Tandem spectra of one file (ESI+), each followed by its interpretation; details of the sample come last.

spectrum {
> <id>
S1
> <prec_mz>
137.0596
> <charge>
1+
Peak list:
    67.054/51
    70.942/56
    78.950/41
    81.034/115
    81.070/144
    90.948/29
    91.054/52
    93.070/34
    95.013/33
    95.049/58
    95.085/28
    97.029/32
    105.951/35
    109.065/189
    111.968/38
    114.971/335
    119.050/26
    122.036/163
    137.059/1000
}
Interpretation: Ion formula C8H9O2+; adduct and structure open. Eluted at 85 s.
Annotated peaks: 67.054 C5H7+ loss of C3H2O2; 81.034 C5H5O+ loss of C3H4O; 81.070 C6H9+ loss of C2O2; 91.054 C7H7+ loss of CH2O2; 93.070 C7H9+ loss of CO2; 95.013 C5H3O2+ loss of C3H6; 95.049 C6H7O+ loss of C2H2O; 97.029 C5H5O2+ loss of C3H4; 109.065 C7H9O+ loss of CO; 119.050 C8H7O+ loss of H2O; 122.036 C7H6O2+•; 137.059 C8H9O2+ precursor

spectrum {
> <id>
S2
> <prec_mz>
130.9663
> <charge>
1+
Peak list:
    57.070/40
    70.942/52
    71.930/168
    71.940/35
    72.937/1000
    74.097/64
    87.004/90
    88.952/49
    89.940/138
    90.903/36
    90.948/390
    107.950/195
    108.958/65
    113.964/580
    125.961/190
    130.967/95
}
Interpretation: Reads as inorganic or metal-containing ion. Eluted at 81 s.

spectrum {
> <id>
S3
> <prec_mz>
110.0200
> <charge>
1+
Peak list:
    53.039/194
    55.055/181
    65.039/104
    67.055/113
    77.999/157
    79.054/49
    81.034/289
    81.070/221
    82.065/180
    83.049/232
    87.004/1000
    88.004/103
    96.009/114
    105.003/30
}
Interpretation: Likely magnesium adduct ion: MgC2H4N3O+. This scan alone may not settle the call. Eluted at 65 s.

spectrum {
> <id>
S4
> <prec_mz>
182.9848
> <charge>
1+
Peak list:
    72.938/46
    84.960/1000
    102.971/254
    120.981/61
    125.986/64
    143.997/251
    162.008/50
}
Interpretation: Reads as inorganic or metal-containing ion. This scan alone may not settle the call. Eluted at 66 s.

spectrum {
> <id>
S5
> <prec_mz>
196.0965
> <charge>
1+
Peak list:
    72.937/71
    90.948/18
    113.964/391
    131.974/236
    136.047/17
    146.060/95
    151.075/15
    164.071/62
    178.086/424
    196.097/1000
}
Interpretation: Tentative composition C10H14NO3+. This ion alone may not settle the call. Eluted at 66 s.

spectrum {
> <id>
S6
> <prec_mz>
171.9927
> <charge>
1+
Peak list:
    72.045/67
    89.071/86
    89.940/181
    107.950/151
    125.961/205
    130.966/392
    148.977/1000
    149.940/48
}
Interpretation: Reads as inorganic or metal-containing ion. Eluted at 69 s.

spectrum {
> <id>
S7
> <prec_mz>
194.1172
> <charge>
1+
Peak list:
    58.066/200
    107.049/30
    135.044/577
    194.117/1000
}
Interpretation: Tentatively (4-carboxyphenyl)methyl-trimethylazanium, C[N+](C)(C)Cc1ccc(C(=O)O)cc1 or a related isomer (C11H16NO2, [M]+). Eluted at 64 s.
Possible structures for C11H16NO2 [M]+ (probability): (4-carboxyphenyl)methyl-trimethylazanium, C[N+](C)(C)Cc1ccc(C(=O)O)cc1 (48%); (3-carboxyphenyl)methyl-trimethylazanium, C[N+](C)(C)Cc1cccc(C(=O)O)c1 (6%); none of these (46%)
Annotated peaks: 58.066 C3H8N+; 107.049 C7H7O+ loss of C4H9NO; 135.044 C8H7O2+ loss of C3H9N; 194.117 C11H16NO2+ precursor

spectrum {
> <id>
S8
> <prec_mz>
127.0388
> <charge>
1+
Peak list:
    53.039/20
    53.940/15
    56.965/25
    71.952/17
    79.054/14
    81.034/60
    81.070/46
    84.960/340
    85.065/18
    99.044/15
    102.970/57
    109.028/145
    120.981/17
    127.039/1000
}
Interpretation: Ion formula C6H7O3+; adduct and structure open. Eluted at 86 s.

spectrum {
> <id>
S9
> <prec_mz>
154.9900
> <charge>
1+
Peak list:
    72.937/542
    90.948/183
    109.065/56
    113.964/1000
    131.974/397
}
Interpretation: Reads as inorganic or metal-containing ion. Eluted at 72 s.

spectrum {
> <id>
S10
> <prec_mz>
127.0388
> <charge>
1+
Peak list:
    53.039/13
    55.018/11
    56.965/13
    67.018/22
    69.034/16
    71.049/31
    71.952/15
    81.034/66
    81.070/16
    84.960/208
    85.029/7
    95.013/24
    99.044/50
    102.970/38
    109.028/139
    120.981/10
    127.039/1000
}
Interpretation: Ion formula C6H7O3+; adduct and structure open. Eluted at 55 s.
Annotated peaks: 53.039 C4H5+ loss of C2H2O3; 55.018 C3H3O+ loss of C3H4O2; 67.018 C4H3O+ loss of C2H4O2; 69.034 C4H5O+ loss of C2H2O2; 71.049 C4H7O+ loss of C2O2; 81.034 C5H5O+ loss of CH2O2; 95.013 C5H3O2+ loss of CH4O; 99.044 C5H7O2+ loss of CO; 109.028 C6H5O2+ loss of H2O; 127.039 C6H7O3+ precursor

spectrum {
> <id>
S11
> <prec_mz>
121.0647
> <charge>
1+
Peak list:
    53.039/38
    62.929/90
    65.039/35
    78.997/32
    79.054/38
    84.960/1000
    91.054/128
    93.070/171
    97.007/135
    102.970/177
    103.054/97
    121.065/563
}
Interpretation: Ion formula C8H9O+; adduct and structure open. Much of the strong signal is not assigned to this ion. Eluted at 61 s.

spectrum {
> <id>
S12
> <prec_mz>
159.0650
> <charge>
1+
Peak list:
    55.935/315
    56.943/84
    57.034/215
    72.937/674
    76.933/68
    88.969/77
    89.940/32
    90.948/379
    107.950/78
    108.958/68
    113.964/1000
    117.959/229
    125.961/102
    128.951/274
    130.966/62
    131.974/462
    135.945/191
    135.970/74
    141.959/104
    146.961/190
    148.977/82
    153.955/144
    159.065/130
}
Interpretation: Tentative composition C7H11O4+. This spectrum alone may not be enough to confirm it. Much of the strong signal is not assigned to this ion. Eluted at 85 s.

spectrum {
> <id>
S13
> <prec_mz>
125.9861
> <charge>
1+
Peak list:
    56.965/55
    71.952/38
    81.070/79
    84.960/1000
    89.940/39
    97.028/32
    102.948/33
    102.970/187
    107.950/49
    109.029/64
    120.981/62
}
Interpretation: Likely calcium adduct ion: CaC3H4NO2+. Eluted at 73 s.

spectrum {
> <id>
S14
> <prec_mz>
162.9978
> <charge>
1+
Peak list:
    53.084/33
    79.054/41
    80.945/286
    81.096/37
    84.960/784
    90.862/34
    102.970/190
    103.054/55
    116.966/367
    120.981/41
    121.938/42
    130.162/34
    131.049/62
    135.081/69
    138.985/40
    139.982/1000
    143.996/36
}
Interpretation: Reads as inorganic or metal-containing ion. Eluted at 69 s.

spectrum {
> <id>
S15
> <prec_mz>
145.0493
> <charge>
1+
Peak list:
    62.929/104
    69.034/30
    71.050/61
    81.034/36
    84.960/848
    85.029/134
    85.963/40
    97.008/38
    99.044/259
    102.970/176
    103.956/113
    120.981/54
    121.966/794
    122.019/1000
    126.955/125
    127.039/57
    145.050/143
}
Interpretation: Tentative composition C6H9O4+. Much of the strong signal is not assigned to this ion. Eluted at 84 s.

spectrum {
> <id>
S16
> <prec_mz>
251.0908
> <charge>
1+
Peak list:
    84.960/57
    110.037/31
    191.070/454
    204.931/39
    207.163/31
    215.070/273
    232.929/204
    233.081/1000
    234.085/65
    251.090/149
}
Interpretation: Tentatively Citrinin, CC1=C2C(=COC(C)C2C)C(=O)C(C(=O)O)=C1O (C13H14O5, [M+H]+). Eluted at 85 s.
Possible structures for C13H14O5 [M+H]+ (probability): Citrinin, CC1=C2C(=COC(C)C2C)C(=O)C(C(=O)O)=C1O (52%); none of these (48%)
Annotated peaks: 191.070 C11H11O3+ loss of C2H4O2; 215.070 C13H11O3+ loss of 2 H2O; 233.081 C13H13O4+ loss of H2O; 251.090 C13H15O5+ precursor

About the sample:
Mass spectrometer: Q Exactive
Preparation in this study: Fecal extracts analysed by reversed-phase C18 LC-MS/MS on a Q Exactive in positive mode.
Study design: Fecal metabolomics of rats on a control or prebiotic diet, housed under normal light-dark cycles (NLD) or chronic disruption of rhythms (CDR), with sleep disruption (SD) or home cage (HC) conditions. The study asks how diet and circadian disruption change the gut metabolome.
Run type: medium control
Data set: ONR Primary - Rat - fecal
MassIVE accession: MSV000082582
